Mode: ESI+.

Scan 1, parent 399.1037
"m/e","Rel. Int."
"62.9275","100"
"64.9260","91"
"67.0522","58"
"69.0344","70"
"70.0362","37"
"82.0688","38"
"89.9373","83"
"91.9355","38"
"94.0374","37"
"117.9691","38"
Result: Small ions: 69.0344 C4H5O+. Retention time: 0.9 min.

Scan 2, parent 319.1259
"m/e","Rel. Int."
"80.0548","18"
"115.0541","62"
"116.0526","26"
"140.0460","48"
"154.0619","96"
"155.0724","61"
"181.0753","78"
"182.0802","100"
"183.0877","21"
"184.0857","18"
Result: Tentative composition C16H19N2O5+. Another ion of the same compound would help confirm this. Retention time: 0.9 min.
Peak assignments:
182.0802 C9H12NO3+
181.0753 C12H9N2+
115.0541 C9H7+

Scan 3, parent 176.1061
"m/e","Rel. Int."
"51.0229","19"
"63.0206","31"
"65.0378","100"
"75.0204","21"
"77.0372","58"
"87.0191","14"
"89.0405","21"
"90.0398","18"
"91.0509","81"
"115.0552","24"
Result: The ion is C11H14NO+. Another ion of the same compound would help confirm this. Much of the strong signal is not assigned to this ion. Retention time: 1.5 min.

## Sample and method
Source: Antarctic bacteria
Instrument: Agilent QTOF
Medium: M1
Data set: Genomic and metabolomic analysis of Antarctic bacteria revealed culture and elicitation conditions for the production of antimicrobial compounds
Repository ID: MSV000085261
